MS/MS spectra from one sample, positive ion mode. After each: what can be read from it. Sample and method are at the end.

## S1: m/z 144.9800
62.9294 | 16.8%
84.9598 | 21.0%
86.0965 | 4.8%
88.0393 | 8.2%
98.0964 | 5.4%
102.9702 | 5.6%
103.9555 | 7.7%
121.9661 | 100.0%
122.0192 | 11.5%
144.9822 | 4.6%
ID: Reads as inorganic or metal-containing ion. (p = 0.80). Observed at 5.3 min.

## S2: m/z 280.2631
55.0548 | 4.6% C4H7+
56.0501 | 5.8% C3H6N+
67.0547 | 11.5% C5H7+
69.0702 | 4.1% C5H9+
81.0702 | 14.8% C6H9+
82.9450 | 16.6%
83.0855 | 3.3% C6H11+
84.9597 | 3.3%
90.9768 | 13.2%
95.0856 | 15.6% C7H11+
107.0857 | 10.6% C8H11+
109.1013 | 5.2% C8H13+
121.1014 | 4.7% C9H13+
216.9505 | 3.7%
238.0119 | 3.0%
250.2519 | 4.1% C17H32N+
262.2524 | 5.5% C18H32N+
280.2631 | 100.0% precursor
ID: Ion formula probably C18H34NO+. (p = 0.77). Observed at 5.4 min.

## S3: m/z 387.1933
70.0654 | 21.0% C4H8N+
71.0495 | 4.0% C4H7O+
89.0598 | 5.5%
115.0866 | 100.0% C5H11N2O+
116.0705 | 5.1% C5H10NO2+
133.0867 | 5.2%
175.0152 | 28.7%
275.0686 | 4.9%
331.1306 | 41.4%
351.3007 | 4.4%
369.3126 | 12.4%
ID: Ion formula probably C21H27N2O5+. This scan alone may not settle the call. (p = 0.65). Observed at 5.4 min.

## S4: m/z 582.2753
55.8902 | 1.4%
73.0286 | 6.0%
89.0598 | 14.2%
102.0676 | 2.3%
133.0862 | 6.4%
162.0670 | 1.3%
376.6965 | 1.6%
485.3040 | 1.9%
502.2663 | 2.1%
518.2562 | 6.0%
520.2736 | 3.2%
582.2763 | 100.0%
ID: Ranked ion formulas (unconfirmed): C25H44NO14+ (score 0.80, explains 82%). Under C25H44NO14+: peaks explained: 520.2736 C24H42NO11+, 502.2663 C24H40NO10+, 133.0862 C6H13O3+, 89.0598 C4H9O2+, 73.0286 C3H5O2+. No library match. Observed at 5.2 min.

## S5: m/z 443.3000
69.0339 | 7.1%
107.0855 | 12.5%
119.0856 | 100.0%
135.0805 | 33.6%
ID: Ranked ion formulas (unconfirmed): C24H43O7+ (score 0.75, explains 88%). The first would be C24H42O7 as [M+H]+. Under C24H43O7+: fragment formulas: 135.0805 C9H11O+, 119.0856 C9H11+, 107.0855 C8H11+, 69.0339 C4H5O+. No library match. Observed at 5.5 min.

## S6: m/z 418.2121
130.0652 | 100.0% C9H8N+
229.1336 | 13.4% C14H17N2O+
285.1232 | 7.8% C16H17N2O3+
289.1542 | 61.5% C16H21N2O3+
290.1578 | 5.3%
301.1540 | 25.0% C17H21N2O3+
302.1571 | 4.1%
418.2112 | 9.2% precursor
ID: Ion C25H28N3O3+, likely [M+H]+ of C25H27N3O3; structure open. (p = 0.89). Observed at 5.2 min.

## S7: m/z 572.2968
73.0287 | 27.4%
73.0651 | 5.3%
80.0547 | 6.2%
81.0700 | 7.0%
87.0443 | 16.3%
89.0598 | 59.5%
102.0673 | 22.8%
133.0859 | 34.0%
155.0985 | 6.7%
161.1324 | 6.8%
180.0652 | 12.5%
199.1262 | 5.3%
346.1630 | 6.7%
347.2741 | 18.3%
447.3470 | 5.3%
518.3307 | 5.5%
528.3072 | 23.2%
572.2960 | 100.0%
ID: Neutral losses: CO2 to 528.3072. Small ions: 161.1324 C12H17+, 133.0859 C6H13O3+, 89.0598 C4H9O2+, 87.0443 C4H7O2+, 81.0700 C6H9+, 73.0651 C4H9O+, 73.0287 C3H5O2+. Possible markers: 133.0859 (polyethylene glycol unit), 89.0598 (polyethylene glycol unit). Ranked ion formulas (unconfirmed): C28H47NO9P+ (score 0.49, explains 83%); C30H42N3O8+ (score 0.17, explains 83%). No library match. Observed at 5.3 min.

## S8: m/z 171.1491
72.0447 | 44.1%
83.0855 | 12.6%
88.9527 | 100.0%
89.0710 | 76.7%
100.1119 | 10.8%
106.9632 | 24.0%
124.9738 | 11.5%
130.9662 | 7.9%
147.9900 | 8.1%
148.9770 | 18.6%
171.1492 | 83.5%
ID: Ion C9H19N2O+, likely [M+H]+ of C9H18N2O; structure open. Observed at 5.4 min.

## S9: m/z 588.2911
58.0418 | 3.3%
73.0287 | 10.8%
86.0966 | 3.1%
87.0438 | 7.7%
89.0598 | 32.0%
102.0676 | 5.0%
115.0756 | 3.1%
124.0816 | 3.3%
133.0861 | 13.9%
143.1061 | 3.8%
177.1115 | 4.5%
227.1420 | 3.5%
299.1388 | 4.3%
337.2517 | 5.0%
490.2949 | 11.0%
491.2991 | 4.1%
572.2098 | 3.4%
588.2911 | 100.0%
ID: Small ions: 133.0861 C6H13O3+, 115.0756 C6H11O2+, 89.0598 C4H9O2+, 87.0438 C4H7O2+, 86.0966 C5H12N+, 73.0287 C3H5O2+. Possible markers: 133.0861 (polyethylene glycol unit), 89.0598 (polyethylene glycol unit). Ranked ion formulas (unconfirmed): C30H42N3O9+ (score 0.14, explains 92%). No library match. Observed at 5.2 min.

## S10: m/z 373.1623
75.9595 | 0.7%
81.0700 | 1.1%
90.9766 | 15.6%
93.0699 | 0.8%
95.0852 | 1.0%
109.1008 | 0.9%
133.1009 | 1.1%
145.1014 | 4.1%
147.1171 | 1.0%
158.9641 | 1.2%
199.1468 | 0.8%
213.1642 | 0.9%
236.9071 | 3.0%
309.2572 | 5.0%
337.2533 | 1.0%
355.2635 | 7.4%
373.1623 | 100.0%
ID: Composition C19H26NaO6+; not identified further. This ion alone may not settle the call. Observed at 5.4 min.

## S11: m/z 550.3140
58.0419 | 1.8%
59.0497 | 0.9% C3H7O+
73.0286 | 4.0% C3H5O2+
80.0548 | 1.3%
87.0441 | 1.4% C4H7O2+
89.0599 | 10.2%
102.0675 | 2.1%
115.0332 | 0.9%
124.0804 | 1.3%
133.0860 | 6.6%
146.0941 | 1.1% C8H13NNa+
177.1125 | 2.2%
334.2917 | 1.0%
532.3022 | 7.3% C31H43NNaO5+
550.3139 | 100.0% precursor
ID: Ion C31H45NNaO6+, likely [M+Na]+ of C31H45NO6; structure open. This ion alone may not settle the call. (p = 0.74). Observed at 5.3 min.

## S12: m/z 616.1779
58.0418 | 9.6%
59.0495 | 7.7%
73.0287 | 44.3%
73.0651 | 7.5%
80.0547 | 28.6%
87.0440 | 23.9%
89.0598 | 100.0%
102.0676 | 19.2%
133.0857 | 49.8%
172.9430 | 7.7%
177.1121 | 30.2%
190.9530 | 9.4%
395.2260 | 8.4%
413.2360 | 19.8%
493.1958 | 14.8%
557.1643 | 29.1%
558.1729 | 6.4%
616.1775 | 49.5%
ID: Small ions: 89.0598 C4H9O2+, 87.0440 C4H7O2+, 73.0651 C4H9O+, 73.0287 C3H5O2+, 59.0495 C3H7O+. Possible markers: 89.0598 (polyethylene glycol unit). No formula scored well. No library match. Observed at 5.3 min.

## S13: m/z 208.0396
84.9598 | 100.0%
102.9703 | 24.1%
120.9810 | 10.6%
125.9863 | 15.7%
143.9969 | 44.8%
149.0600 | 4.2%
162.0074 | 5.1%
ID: Likely calcium adduct ion: CaC7H10N3O2+. (p = 0.80). Observed at 5.3 min.

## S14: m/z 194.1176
58.0656 | 19.0% C3H8N+
107.0491 | 3.2% C7H7O+
135.0440 | 57.7% C8H7O2+
154.0499 | 3.0%
194.1175 | 100.0% precursor
ID: Tentatively (4-carboxyphenyl)methyl-trimethylazanium, C[N+](C)(C)Cc1ccc(C(=O)O)cc1 (C11H16NO2, [M]+). (p = 0.58). Observed at 5.3 min.
Possible structures for C11H16NO2 [M]+ (probability): 0.58 (4-carboxyphenyl)methyl-trimethylazanium, C[N+](C)(C)Cc1ccc(C(=O)O)cc1 | 0.06 (3-carboxyphenyl)methyl-trimethylazanium, C[N+](C)(C)Cc1cccc(C(=O)O)c1 | 0.36 not listed

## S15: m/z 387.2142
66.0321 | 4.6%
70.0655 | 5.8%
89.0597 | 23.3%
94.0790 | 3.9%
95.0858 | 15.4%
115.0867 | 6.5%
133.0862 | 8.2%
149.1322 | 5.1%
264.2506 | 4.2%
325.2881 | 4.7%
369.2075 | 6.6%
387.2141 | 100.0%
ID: Small ions: 149.1322 C11H17+, 133.0862 C6H13O3+, 115.0867 C5H11N2O+, 95.0858 C7H11+, 89.0597 C4H9O2+, 70.0655 C4H8N+. Possible markers: 133.0862 (polyethylene glycol unit), 89.0597 (polyethylene glycol unit), 70.0655 (proline immonium). Ranked ion formulas (unconfirmed): C18H31N2O7+ (score 0.20, explains 63%). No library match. Observed at 5.5 min.

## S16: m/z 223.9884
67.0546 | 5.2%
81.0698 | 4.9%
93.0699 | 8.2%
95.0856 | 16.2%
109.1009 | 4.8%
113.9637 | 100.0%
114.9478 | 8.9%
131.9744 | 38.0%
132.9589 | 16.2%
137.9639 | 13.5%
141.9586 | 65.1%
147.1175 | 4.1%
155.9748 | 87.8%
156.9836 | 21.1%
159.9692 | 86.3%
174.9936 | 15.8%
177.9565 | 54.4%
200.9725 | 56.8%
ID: Reads as inorganic or metal-containing ion. (p = 0.80). Observed at 5.4 min.

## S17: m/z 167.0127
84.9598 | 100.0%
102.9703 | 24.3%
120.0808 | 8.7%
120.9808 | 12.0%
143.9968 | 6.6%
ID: Reads as inorganic or metal-containing ion. (p = 0.80). Observed at 5.2 min.

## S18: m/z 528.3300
81.0700 | 30.6% C6H9+
95.0856 | 32.8% C7H11+
107.0855 | 36.3% C8H11+
121.1011 | 51.5% C9H13+
133.1012 | 43.8% C10H13+
135.1167 | 48.1% C10H15+
147.1169 | 48.1% C11H15+
149.1325 | 45.6% C11H17+
154.0498 | 29.6% C7H8NO3+
161.1326 | 60.5% C12H17+
175.1480 | 51.2% C13H19+
177.1274 | 39.3% C12H17O+
201.1637 | 56.0% C15H21+
215.1795 | 36.7% C16H23+
236.0916 | 63.4% C12H14NO4+
321.2577 | 38.9% C24H33+
339.2676 | 68.4% C24H35O+
492.3113 | 100.0% C31H42NO4+
ID: Ion C31H46NO6+, likely [M+H]+ of C31H45NO6; structure open. (p = 0.88). Observed at 5.3 min.
Possible structures for C31H45NO6 [M+H]+ (probability): 0.15 CC(CCC(=O)Nc1ccc(O)c(C(=O)O)c1)C1CCC2C3CCC4CC(O)CCC4(C)C3CC(O)C12C (in silico) | 0.06 CC(CCC(=O)Nc1ccc(O)c(C(=O)O)c1)C1CCC2C3C(O)CC4CC(O)CCC4(C)C3CCC12C | 0.79 not listed

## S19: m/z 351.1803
90.9766 | 35.6%
181.0854 | 4.0% C10H13O3+
197.0809 | 100.0% C10H13O4+
209.0809 | 4.3% C11H13O4+
235.0958 | 18.6% C13H15O4+
315.1576 | 4.5% C19H23O4+
333.1703 | 18.3% C19H25O5+
ID: Ion formula probably C19H27O6+. (p = 0.79). Observed at 5.4 min.

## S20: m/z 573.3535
136.0396 | 12.2% C7H6NO2+
154.0500 | 11.9% C7H8NO3+
159.1168 | 15.7% C12H15+
185.1327 | 9.3% C14H17+
199.1480 | 19.9% C15H19+
209.1327 | 24.9% C16H17+
213.1641 | 16.0% C16H21+
218.0817 | 9.4% C12H12NO3+
227.1434 | 21.7% C16H19O+
227.1783 | 10.9%
236.0917 | 34.0% C12H14NO4+
319.2419 | 36.6% C24H31+
337.2521 | 67.7% C24H33O+
338.2555 | 10.8%
490.2953 | 100.0% C31H40NO4+
491.2982 | 16.9%
508.3057 | 35.7% C31H42NO5+
526.3143 | 15.5% C31H44NO6+
ID: Ion formula probably C32H49N2O7+. (p = 0.78). Observed at 5.2 min.

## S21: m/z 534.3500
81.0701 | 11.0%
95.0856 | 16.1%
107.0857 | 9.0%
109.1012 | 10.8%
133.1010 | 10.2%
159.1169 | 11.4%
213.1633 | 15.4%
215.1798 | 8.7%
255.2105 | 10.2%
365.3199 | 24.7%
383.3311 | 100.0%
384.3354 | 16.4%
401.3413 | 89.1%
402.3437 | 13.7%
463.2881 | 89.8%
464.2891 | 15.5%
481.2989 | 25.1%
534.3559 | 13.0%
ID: Small ions: 159.1169 C12H15+, 133.1010 C10H13+, 109.1012 C8H13+, 107.0857 C8H11+, 95.0856 C7H11+, 81.0701 C6H9+. No formula scored well. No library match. Observed at 5.2 min.

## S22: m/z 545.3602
107.0854 | 17.0% C8H11+
121.1013 | 16.8% C9H13+
135.1169 | 16.9% C10H15+
147.1169 | 20.4% C11H15+
149.1326 | 19.2% C11H17+
159.1167 | 18.3% C12H15+
161.1325 | 24.2% C12H17+
175.1478 | 21.8% C13H19+
177.1273 | 17.8% C12H17O+
201.1638 | 21.5% C15H21+
215.1797 | 19.5% C16H23+
236.0915 | 38.4% C12H14NO4+
321.2565 | 18.6% C24H33+
337.2525 | 27.3% C24H33O+
339.2679 | 31.9% C24H35O+
490.2959 | 24.3%
491.2977 | 17.1%
492.3099 | 100.0% C31H42NO4+
ID: Tentatively CC(CCC(=O)Nc1ccc(O)c(C(=O)O)c1)C1CCC2C3C(O)CC4CC(O)CCC4(C)C3CCC12C or a related isomer (C31H45NO6, [M+NH4]+). (p = 0.51). Observed at 5.3 min.
Possible structures for C31H45NO6 [M+NH4]+ (probability): 0.22 CC(CCC(=O)Nc1ccc(O)c(C(=O)O)c1)C1CCC2C3C(O)CC4CC(O)CCC4(C)C3CCC12C | 0.78 not listed

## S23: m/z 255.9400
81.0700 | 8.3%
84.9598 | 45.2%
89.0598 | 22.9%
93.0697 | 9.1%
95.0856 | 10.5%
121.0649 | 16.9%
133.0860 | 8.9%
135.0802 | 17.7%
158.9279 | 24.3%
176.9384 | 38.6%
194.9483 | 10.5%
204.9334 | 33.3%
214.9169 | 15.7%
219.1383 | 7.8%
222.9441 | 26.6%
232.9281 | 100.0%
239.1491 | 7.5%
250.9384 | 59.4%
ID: Reads as inorganic or metal-containing ion. (p = 0.80). Observed at 5.4 min.

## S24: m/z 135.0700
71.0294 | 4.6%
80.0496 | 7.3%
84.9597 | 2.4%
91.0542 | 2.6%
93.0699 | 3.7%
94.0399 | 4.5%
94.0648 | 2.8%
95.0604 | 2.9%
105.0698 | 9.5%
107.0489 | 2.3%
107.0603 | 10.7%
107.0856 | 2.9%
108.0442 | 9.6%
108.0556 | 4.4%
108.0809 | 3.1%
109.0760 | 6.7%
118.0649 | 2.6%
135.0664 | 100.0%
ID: No formula scored well. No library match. Observed at 5.3 min.

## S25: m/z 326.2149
67.0547 | 10.5% C5H7+
69.0703 | 22.4% C5H9+
81.0700 | 100.0% C6H9+
83.0858 | 6.0% C6H11+
88.0215 | 4.9% C3H6NS+
89.0598 | 5.6%
93.0700 | 23.6% C7H9+
95.0857 | 53.3% C7H11+
97.1009 | 4.0% C7H13+
98.9844 | 4.1%
107.0855 | 15.0% C8H11+
109.1012 | 32.9% C8H13+
121.1013 | 39.2% C9H13+
122.0270 | 56.1% C3H8NO2S+
123.1168 | 15.9% C9H15+
135.1172 | 17.3% C10H15+
137.1322 | 13.1% C10H17+
149.1326 | 37.2% C11H17+
ID: Likely S-farnesylcysteine, CC(C)=CCCC(C)=CCCC(C)=CCSCC(N)C(=O)O (C18H31NO2S, [M+H]+). Class: Prenol lipids. (p = 0.70). Observed at 5.3 min.
Possible structures for C18H31NO2S [M+H]+ (probability): 0.70 S-farnesylcysteine, CC(C)=CCCC(C)=CCCC(C)=CCSCC(N)C(=O)O | 0.08 CC(C)=CCCC(C)=CCCC(C)=CCNC(CS)C(=O)O | 0.22 not listed

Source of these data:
Organism: Homo sapiens
Instrument: Q Exactive
Preparation in this study: Stool (about 30 mg) extracted; C18 reversed-phase LC-MS/MS, positive mode, Q Exactive; 5 µL injection.
Method: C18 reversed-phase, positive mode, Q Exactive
Material: feces
Clinical group: inflammatory bowel disease
Data set: SEED - Hyperbaric
Accession: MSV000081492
